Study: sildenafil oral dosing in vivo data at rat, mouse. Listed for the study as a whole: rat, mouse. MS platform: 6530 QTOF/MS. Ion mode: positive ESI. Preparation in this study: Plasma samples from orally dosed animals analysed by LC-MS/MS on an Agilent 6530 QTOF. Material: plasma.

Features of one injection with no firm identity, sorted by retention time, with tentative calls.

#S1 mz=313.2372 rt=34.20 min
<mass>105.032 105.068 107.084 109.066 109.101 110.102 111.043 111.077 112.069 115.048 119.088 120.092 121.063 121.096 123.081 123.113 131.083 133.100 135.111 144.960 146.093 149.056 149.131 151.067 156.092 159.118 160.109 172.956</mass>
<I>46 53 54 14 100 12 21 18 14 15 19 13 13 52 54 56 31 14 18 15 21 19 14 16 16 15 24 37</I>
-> Best ion formula, uncertain: C18H33O4+.

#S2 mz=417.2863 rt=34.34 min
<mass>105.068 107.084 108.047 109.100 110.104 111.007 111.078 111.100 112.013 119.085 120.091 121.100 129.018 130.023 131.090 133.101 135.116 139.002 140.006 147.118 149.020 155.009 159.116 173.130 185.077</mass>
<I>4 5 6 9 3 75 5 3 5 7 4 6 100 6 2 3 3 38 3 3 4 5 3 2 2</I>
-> Small ions: 119.085 C9H11+, 111.007 C5H3O3+. No formula scored well. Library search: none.

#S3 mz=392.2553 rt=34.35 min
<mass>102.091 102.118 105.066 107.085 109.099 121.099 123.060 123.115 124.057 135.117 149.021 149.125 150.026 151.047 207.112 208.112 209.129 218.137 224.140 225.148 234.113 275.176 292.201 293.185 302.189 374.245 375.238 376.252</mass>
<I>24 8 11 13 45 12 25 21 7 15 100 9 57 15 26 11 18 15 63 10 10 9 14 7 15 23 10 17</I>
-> Losses from the precursor: H2O to 374.245. Small ions: 135.117 C10H15+, 107.085 C8H11+, 105.066 C3H9N2O2+. No formula scored well. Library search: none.

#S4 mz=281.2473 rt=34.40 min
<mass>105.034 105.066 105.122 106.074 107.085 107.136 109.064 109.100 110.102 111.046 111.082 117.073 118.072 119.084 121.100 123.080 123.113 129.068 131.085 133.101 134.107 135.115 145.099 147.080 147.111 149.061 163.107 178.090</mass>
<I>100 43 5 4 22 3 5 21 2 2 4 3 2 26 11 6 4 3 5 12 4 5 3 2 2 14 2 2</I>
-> Best ion formula, uncertain: C18H33O2+. Another ion of the same compound would help confirm this.

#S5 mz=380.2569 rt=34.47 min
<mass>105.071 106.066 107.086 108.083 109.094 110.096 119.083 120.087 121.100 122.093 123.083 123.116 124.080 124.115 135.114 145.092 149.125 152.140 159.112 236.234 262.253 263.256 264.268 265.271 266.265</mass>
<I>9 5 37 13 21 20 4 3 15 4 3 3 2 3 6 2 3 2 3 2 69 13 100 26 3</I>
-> Small ions: 107.086 C8H11+, 106.066 C7H8N+. No formula scored well. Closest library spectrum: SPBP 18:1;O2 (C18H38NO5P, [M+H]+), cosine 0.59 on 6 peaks; too weak to name it.

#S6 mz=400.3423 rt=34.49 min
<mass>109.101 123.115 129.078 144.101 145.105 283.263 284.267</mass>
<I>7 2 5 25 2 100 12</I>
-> Best ion formula, uncertain: C23H46NO4+. Confidence 0.83.

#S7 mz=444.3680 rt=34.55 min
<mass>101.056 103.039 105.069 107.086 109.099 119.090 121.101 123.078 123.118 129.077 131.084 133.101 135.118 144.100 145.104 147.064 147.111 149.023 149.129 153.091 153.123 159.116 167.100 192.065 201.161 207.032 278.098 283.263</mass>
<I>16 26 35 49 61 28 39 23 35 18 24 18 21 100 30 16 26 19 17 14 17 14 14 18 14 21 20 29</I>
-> Best ion formula, uncertain: C25H50NO5+. Another ion of the same compound would help confirm this.

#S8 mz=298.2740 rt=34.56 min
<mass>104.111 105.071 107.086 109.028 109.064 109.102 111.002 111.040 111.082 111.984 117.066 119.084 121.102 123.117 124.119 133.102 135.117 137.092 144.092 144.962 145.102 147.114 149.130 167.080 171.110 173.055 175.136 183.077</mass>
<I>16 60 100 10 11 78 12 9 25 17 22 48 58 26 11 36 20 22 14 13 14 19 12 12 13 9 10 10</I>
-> Composition C18H36NO2+; not identified further.

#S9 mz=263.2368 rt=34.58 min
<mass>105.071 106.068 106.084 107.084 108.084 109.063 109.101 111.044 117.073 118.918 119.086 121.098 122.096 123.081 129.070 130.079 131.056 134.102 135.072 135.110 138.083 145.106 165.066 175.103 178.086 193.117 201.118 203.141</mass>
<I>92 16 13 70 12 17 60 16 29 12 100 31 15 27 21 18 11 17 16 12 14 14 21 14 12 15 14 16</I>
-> Best ion formula, uncertain: C18H31O+.

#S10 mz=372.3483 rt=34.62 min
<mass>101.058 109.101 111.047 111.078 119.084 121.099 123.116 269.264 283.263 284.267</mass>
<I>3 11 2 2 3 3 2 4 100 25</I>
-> Best ion formula, uncertain: C22H46NO3+. A better scan would help confirm this. Confidence 0.85.

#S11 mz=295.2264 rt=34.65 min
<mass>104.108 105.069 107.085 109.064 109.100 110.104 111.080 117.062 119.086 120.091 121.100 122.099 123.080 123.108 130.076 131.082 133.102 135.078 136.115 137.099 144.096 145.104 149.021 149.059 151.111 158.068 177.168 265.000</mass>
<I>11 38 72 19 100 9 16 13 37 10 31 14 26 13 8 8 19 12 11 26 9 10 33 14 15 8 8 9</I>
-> Best ion formula, uncertain: C18H31O3+.

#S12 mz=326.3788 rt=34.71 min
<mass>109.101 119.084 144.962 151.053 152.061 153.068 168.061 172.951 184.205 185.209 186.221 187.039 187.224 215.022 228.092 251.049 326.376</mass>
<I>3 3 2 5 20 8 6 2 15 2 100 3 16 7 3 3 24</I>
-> [M]+ of C22H48N; a weak lead is Didecyl-dimethylammonium, CCCCCCCCCC[N+](C)(C)CCCCCCCCCC or something close to it. Class: Organonitrogen compounds. Confidence 0.58.
Candidates for C22H48N [M]+, with the chance of each: 0.58 Didecyl-dimethylammonium, CCCCCCCCCC[N+](C)(C)CCCCCCCCCC; 0.42 something else

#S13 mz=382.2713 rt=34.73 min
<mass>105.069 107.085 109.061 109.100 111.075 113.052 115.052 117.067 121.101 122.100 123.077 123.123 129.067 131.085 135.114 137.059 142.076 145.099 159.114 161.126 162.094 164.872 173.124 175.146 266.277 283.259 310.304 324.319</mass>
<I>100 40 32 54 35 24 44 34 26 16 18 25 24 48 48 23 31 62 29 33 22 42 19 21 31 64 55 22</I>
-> Best ion formula, uncertain: C23H37NNaO2+.

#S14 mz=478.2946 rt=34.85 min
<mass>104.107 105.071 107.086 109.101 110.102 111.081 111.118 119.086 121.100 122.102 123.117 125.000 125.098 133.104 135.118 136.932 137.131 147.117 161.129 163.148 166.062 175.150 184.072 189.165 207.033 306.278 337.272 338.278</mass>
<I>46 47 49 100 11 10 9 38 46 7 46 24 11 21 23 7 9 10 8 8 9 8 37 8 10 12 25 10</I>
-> Best ion formula, uncertain: C23H45NO7P+. Class: Glycerophospholipids. Confidence 0.78.

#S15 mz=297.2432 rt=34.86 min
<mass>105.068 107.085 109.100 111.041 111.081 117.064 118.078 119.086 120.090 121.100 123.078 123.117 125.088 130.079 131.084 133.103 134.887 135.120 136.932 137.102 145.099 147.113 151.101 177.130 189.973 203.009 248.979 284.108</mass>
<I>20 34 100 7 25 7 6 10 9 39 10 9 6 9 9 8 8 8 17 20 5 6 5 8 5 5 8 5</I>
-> Best ion formula, uncertain: C18H33O3+.
